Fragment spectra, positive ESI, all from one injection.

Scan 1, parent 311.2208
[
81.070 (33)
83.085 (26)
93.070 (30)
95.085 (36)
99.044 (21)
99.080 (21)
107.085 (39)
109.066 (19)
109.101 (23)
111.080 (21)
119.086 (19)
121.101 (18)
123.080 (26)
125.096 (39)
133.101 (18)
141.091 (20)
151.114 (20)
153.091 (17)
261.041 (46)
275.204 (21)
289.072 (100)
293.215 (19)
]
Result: Composition C18H31O4+; not identified further. Estimated probability 0.97. Retention time: 3.9 min.
Fragment ions: 81.070 = C6H9+; 83.085 = C6H11+; 93.070 = C7H9+; 95.085 = C7H11+; 99.044 = C5H7O2+; 99.080 = C6H11O+; 107.085 = C8H11+; 109.066 = C7H9O+; 109.101 = C8H13+; 111.080 = C7H11O+; 119.086 = C9H11+ loss of C9H20O4; 133.101 = C10H13+ loss of C8H18O4; 141.091 = C8H13O2+ loss of C10H18O2; 153.091 = C9H13O2+ loss of C9H18O2

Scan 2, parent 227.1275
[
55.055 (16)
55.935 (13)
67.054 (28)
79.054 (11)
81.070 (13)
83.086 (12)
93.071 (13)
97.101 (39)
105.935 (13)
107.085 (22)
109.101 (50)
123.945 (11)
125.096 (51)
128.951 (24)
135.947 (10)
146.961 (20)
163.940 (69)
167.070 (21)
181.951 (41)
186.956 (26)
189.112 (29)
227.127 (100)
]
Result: Composition C12H19O4+; not identified further. May be an in-source fragment. Estimated probability 0.97. Retention time: 3.9 min.
Fragment ions: 55.055 = C4H7+ loss of C8H12O4; 67.054 = C5H7+ loss of C7H12O4; 79.054 = C6H7+ loss of C6H12O4; 81.070 = C6H9+ loss of C6H10O4; 83.086 = C6H11+ loss of C6H8O4; 93.071 = C7H9+ loss of C5H10O4; 97.101 = C7H13+ loss of C5H6O4; 107.085 = C8H11+ loss of C4H8O4; 109.101 = C8H13+ loss of C4H6O4; 167.070 = C9H11O3+ loss of C3H8O; 189.112 = C9H17O4+ loss of C3H2; 227.127 = C12H19O4+ (precursor)

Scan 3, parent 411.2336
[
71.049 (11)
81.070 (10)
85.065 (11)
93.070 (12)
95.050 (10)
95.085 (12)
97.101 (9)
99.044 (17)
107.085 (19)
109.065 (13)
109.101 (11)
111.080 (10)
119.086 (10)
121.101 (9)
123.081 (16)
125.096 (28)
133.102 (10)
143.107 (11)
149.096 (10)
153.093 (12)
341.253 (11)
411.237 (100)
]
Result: Ion formula probably C22H35O7+. A better scan would help confirm this. Estimated probability 0.76. Retention time: 3.9 min.
Fragment ions: 71.049 = C4H7O+; 81.070 = C6H9+; 85.065 = C5H9O+; 93.070 = C7H9+; 95.050 = C6H7O+; 95.085 = C7H11+; 97.101 = C7H13+; 99.044 = C5H7O2+; 107.085 = C8H11+; 109.065 = C7H9O+; 109.101 = C8H13+; 111.080 = C7H11O+; 119.086 = C9H11+; 133.102 = C10H13+; 143.107 = C8H15O2+; 411.237 = C22H35O7+ (precursor)

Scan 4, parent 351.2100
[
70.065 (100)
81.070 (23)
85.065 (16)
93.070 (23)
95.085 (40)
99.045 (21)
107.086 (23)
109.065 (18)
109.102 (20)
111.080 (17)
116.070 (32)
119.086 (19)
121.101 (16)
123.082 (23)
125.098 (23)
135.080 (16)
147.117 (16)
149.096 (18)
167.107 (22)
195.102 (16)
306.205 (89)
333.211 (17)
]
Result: Small ions: 147.117 C11H15+, 119.086 C9H11+, 116.070 C5H10NO2+, 109.102 C8H13+, 107.086 C8H11+, 99.045 C5H7O2+, 95.085 C7H11+, 93.070 C7H9+, 81.070 C6H9+, 70.065 C4H8N+. Commonly read as 70.065 (proline immonium), though other structures fit. No formula scored well. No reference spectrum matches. Retention time: 3.9 min.

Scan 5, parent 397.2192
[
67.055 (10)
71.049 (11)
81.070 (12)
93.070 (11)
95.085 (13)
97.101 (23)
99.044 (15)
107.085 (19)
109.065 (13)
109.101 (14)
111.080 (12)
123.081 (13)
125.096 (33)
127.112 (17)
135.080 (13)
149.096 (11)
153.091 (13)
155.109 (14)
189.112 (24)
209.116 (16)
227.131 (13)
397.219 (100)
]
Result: Ion formula probably C19H34NaO7+. The call may need more than this one scan. Estimated probability 0.68. Retention time: 4.0 min.
Fragment ions: 67.055 = C5H7+; 71.049 = C4H7O+; 81.070 = C6H9+; 93.070 = C7H9+; 95.085 = C7H11+; 97.101 = C7H13+; 99.044 = C5H7O2+; 107.085 = C8H11+; 109.065 = C7H9O+; 109.101 = C8H13+; 111.080 = C7H11O+; 127.112 = C8H15O+; 135.080 = C9H11O+; 153.091 = C9H13O2+; 189.112 = C9H17O4+; 397.219 = C19H34NaO7+ (precursor)

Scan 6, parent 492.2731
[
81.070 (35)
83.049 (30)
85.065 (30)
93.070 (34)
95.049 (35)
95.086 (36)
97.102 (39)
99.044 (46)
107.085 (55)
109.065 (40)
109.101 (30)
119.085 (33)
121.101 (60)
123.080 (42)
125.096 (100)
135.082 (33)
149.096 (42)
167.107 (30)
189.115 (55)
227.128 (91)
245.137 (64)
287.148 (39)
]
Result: Small ions: 119.085 C9H11+, 109.101 C8H13+, 107.085 C8H11+, 97.102 C7H13+, 95.086 C7H11+, 93.070 C7H9+, 81.070 C6H9+. No formula scored well. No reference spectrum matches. Retention time: 4.0 min.

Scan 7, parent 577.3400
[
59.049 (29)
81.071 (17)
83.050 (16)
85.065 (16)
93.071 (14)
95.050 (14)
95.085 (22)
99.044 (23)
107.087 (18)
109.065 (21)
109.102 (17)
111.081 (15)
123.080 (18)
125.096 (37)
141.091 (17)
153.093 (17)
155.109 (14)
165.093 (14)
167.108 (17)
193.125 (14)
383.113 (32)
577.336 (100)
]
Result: Small ions: 111.081 C7H11O+, 109.102 C8H13+, 107.087 C8H11+, 95.085 C7H11+, 95.050 C6H7O+, 93.071 C7H9+, 81.071 C6H9+, 59.049 C3H7O+. No formula scored well. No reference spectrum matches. Retention time: 4.0 min.

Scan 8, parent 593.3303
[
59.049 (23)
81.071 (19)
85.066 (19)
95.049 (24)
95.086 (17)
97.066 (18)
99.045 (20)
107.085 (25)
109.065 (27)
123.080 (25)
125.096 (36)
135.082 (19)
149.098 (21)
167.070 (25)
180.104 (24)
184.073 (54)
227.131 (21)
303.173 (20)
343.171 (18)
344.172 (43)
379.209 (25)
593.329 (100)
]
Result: Small ions: 107.085 C8H11+, 99.045 C5H7O2+, 97.066 C6H9O+, 95.086 C7H11+, 85.066 C5H9O+, 81.071 C6H9+, 59.049 C3H7O+. No formula scored well. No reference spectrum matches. Retention time: 4.0 min.

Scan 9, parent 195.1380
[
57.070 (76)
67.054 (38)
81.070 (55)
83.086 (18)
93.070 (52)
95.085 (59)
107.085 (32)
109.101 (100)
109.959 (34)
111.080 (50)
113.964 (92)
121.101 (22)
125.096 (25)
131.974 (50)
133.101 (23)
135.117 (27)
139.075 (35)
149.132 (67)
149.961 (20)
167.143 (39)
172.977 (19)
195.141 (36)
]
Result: C12H19O2+; most likely C12H18O2 as [M+H]+. No structure assigned. Estimated probability 0.70. Retention time: 4.1 min.
Fragment ions: 57.070 = C4H9+ loss of C8H10O2; 67.054 = C5H7+ loss of C7H12O2; 81.070 = C6H9+ loss of C6H10O2; 83.086 = C6H11+ loss of C6H8O2; 93.070 = C7H9+ loss of C5H10O2; 95.085 = C7H11+ loss of C5H8O2; 107.085 = C8H11+ loss of C4H8O2; 109.101 = C8H13+ loss of C4H6O2; 111.080 = C7H11O+ loss of C5H8O; 133.101 = C10H13+ loss of C2H6O2; 135.117 = C10H15+ loss of C2H4O2; 139.075 = C8H11O2+ loss of C4H8; 149.132 = C11H17+ loss of CH2O2; 167.143 = C11H19O+ loss of CO

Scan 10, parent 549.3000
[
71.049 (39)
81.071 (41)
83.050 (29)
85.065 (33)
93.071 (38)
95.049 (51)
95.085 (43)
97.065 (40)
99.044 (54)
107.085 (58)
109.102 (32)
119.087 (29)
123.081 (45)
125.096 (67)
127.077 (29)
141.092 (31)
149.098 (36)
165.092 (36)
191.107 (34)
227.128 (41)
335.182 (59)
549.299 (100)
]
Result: Ion formula probably C28H46NaO9+. Another ion of the same compound would help confirm this. Estimated probability 0.54. Retention time: 4.1 min.
Fragment ions: 71.049 = C4H7O+; 81.071 = C6H9+; 83.050 = C5H7O+; 85.065 = C5H9O+; 93.071 = C7H9+; 95.049 = C6H7O+; 95.085 = C7H11+; 97.065 = C6H9O+; 99.044 = C5H7O2+; 107.085 = C8H11+; 109.102 = C8H13+; 191.107 = C12H15O2+; 227.128 = C12H19O4+; 549.299 = C28H46NaO9+ (precursor)

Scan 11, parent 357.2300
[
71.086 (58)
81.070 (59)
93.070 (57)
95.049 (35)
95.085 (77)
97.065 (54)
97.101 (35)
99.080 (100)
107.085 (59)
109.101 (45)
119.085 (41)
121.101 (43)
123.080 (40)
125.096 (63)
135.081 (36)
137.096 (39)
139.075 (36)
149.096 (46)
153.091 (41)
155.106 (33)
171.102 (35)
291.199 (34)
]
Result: Ion formula probably C19H33O6+. Another ion of the same compound would help confirm this. Estimated probability 0.68. Retention time: 4.1 min.
Fragment ions: 71.086 = C5H11+; 81.070 = C6H9+; 93.070 = C7H9+; 95.049 = C6H7O+; 95.085 = C7H11+; 97.065 = C6H9O+; 97.101 = C7H13+; 99.080 = C6H11O+; 107.085 = C8H11+; 109.101 = C8H13+; 119.085 = C9H11+; 135.081 = C9H11O+; 137.096 = C9H13O+; 139.075 = C8H11O2+; 153.091 = C9H13O2+; 155.106 = C9H15O2+; 171.102 = C9H15O3+ loss of C10H18O3

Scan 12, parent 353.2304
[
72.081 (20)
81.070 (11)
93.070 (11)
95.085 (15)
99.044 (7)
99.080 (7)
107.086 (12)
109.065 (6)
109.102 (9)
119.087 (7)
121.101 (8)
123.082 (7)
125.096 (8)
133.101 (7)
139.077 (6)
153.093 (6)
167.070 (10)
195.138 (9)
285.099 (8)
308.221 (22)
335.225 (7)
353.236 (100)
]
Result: Small ions: 133.101 C10H13+, 119.087 C9H11+, 109.102 C8H13+, 107.086 C8H11+, 95.085 C7H11+, 93.070 C7H9+, 81.070 C6H9+, 72.081 C4H10N+. No formula scored well. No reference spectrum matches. Retention time: 4.1 min.

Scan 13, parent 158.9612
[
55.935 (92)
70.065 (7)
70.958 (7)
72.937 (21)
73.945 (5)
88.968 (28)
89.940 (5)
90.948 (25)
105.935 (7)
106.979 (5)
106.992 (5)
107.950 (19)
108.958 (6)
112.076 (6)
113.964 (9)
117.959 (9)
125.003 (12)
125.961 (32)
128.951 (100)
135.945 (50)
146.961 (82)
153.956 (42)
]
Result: Likely inorganic or metal-containing ion. Estimated probability 0.80. Retention time: 4.1 min.

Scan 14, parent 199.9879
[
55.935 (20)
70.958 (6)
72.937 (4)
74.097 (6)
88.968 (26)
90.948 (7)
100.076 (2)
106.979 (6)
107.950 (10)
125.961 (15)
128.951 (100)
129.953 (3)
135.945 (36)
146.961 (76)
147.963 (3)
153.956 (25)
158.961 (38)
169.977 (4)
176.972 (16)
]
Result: Likely inorganic or metal-containing ion. Estimated probability 0.80. Retention time: 4.2 min.

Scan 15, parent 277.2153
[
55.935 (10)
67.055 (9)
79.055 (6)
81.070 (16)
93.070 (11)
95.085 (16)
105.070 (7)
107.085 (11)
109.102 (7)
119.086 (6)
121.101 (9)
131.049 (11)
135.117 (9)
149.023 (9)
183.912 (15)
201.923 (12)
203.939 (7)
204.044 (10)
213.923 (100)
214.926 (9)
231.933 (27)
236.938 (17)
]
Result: Composition C18H29O2+; not identified further. Some main peaks are unassigned, so the spectrum may be mixed. Retention time: 4.2 min.

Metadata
Sample origin: Homo sapiens
Instrument: Q Exactive
Preparation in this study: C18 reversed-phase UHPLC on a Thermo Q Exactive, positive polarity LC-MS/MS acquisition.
This injection: method: C18 RP-UHPLC, positive mode, Q Exactive; material: feces
Project: ONR HumanStudy
Repository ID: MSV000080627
